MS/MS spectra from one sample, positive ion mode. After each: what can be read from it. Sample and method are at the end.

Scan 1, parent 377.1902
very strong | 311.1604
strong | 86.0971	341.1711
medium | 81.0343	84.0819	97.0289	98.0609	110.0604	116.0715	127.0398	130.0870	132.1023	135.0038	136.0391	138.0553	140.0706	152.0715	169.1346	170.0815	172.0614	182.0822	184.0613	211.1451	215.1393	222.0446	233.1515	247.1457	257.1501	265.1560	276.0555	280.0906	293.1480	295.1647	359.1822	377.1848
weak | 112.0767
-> Ion formula probably C16H29N2O8+. Likely class: Carboxylic acids and derivatives. (p = 0.72). Retention 1.6 min.
Peaks: 359.1822: C16H27N2O7+ | 341.1711: C16H25N2O6+ | 311.1604: C15H23N2O5+ | 295.1647: C15H23N2O4+ | 265.1560: C14H21N2O3+ | 257.1501: C12H21N2O4+ | 247.1457: C14H19N2O2+ | 215.1393: C10H19N2O3+ | 211.1451: C11H19N2O2+ | 184.0613: C8H10NO4+ | 182.0822: C9H12NO3+ | 172.0614: C7H10NO4+ | 170.0815: C8H12NO3+ | 169.1346: C9H17N2O+ | 152.0715: C8H10NO2+ | 140.0706: C7H10NO2+ | 138.0553: C7H8NO2+ | 136.0391: C7H6NO2+ | 135.0038: C2H3N2O5+ | 132.1023: C6H14NO2+ | 130.0870: C6H12NO2+ | 127.0398: C6H7O3+ | 116.0715: C5H10NO2+ | 110.0604: C6H8NO+ | 98.0609: C5H8NO+ | 97.0289: C5H5O2+ | 86.0971: C5H12N+ | 84.0819: C5H10N+ | 81.0343: C5H5O+

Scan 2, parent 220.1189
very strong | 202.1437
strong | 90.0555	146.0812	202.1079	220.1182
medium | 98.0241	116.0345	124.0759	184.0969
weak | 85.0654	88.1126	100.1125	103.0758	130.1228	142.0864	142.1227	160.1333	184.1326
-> Likely pantothenic acid, CC(C)(CO)C(O)C(=O)NCCC(=O)O (C9H17NO5, [M+H]+). (p = 0.85). Retention 1.3 min.
Peaks: 220.1182: C9H18NO5+ (precursor) | 202.1079: C9H16NO4+ | 184.0969: C9H14NO3+ | 146.0812: C6H12NO3+ | 124.0759: C7H10NO+ | 116.0345: C4H6NO3+ | 98.0241: C4H4NO2+ | 90.0555: C3H8NO2+
Ranked candidates for C9H17NO5 [M+H]+: pantothenic acid, CC(C)(CO)C(O)C(=O)NCCC(=O)O: 0.85 | something else: 0.15

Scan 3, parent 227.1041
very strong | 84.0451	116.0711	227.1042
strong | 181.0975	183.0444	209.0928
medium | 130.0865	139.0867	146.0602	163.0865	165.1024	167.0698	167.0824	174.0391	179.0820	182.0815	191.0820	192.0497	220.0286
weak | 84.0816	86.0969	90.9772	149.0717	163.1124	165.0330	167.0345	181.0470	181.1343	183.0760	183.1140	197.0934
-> Likely formula C10H14N2O4 ([M+H]+, ion C10H15N2O4+). This scan alone may not settle the call. (p = 0.82). Retention 1.2 min.
Peaks: 227.1042: C10H15N2O4+ (precursor) | 209.0928: C10H13N2O3+ | 191.0820: C10H11N2O2+ | 182.0815: C9H12NO3+ | 181.0975: C9H13N2O2+ | 179.0820: C9H11N2O2+ | 167.0824: C8H11N2O2+ | 167.0698: C9H11O3+ | 165.1024: C9H13N2O+ | 163.0865: C9H11N2O+ | 146.0602: C9H8NO+ | 139.0867: C7H11N2O+ | 130.0865: C6H12NO2+ | 116.0711: C5H10NO2+ | 84.0451: C4H6NO+
Ranked candidates for C10H14N2O4 [M+H]+: PyroGlu-Pro, O=C1CCC(C(=O)N2CCCC2C(=O)O)N1: 0.48 | CC1=NC(C(=O)N2CCCC2C(=O)O)CO1: 0.04 | Cyclo(Pro-Glu), O=C(O)CCC1NC(=O)C2CCCN2C1=O: 0.03 | something else: 0.45

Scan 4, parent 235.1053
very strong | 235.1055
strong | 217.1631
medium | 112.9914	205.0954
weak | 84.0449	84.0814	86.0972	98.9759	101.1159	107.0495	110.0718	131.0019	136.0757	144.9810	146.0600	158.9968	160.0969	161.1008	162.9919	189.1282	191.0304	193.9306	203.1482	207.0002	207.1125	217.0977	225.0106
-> Ion formula C10H16N2NaO3+; adduct and structure open. This ion alone may not settle the call. Retention 1.3 min.

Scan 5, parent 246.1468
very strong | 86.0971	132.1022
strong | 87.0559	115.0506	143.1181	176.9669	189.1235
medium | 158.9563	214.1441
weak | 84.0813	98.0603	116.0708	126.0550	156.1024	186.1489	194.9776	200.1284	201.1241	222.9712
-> Small ions: 143.1181 C7H15N2O+, 132.1022 C6H14NO2+, 115.0506 C4H7N2O2+, 87.0559 C3H7N2O+, 86.0971 C5H12N+. Often a marker: 86.0971 (leucine or isoleucine immonium); isomers are possible. No confident formula. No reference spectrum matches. Retention 1.4 min.

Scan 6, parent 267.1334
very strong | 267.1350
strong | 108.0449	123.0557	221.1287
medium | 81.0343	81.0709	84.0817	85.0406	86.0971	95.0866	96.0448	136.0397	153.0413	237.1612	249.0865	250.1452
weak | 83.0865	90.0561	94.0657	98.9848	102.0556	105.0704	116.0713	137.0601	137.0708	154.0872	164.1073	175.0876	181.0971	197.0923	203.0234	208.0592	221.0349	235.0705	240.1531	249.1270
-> Ion formula probably C13H19N2O4+. Likely class: Carboxylic acids and derivatives. (p = 0.54). Retention 1.5 min.
Peaks: 267.1350: C13H19N2O4+ (precursor) | 221.1287: C12H17N2O2+ | 197.0923: C9H13N2O3+ | 181.0971: C9H13N2O2+ | 175.0876: C10H11N2O+ | 164.1073: C10H14NO+ | 154.0872: C8H12NO2+ | 137.0708: C7H9N2O+ | 137.0601: C8H9O2+ | 136.0397: C7H6NO2+ | 123.0557: C6H7N2O+ | 116.0713: C5H10NO2+ | 108.0449: C6H6NO+ | 105.0704: C8H9+ | 102.0556: C4H8NO2+ | 96.0448: C5H6NO+ | 95.0866: C7H11+ | 94.0657: C6H8N+ | 90.0561: C3H8NO2+ | 86.0971: C5H12N+ | 85.0406: C3H5N2O+ | 84.0817: C5H10N+ | 83.0865: C6H11+ | 81.0709: C6H9+ | 81.0343: C5H5O+

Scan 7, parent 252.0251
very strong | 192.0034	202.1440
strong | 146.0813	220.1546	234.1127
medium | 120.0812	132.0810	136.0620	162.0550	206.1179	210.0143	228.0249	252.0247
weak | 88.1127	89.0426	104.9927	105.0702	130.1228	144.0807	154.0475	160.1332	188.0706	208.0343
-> Neutral losses: C2H4O2 to 192.0034. No confident formula. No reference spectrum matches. Retention 1.2 min.

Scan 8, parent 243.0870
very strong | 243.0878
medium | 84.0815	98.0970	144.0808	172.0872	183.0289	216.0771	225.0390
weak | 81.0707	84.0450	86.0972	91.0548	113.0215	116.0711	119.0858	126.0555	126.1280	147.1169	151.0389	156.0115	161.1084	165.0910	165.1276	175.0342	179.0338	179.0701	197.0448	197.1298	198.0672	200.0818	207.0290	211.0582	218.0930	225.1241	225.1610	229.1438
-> [M+H]+ of C12H10N4O2; best candidate, uncertain: lumichrome, Cc1cc2nc3[nH]c(=O)[nH]c(=O)c3nc2cc1C. Retention 1.6 min.

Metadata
Organism or sample type: Mus musculus
Mass spectrometer: Q Exactive
Preparation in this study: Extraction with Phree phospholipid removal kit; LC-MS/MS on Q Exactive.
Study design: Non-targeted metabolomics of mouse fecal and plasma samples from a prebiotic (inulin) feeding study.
Material: feces
Extract: Phree phospholipid removal kit
Treatment: inulin prebiotic
Study: Plasma and Fecal Samples
Keywords: metabolomics, plasma
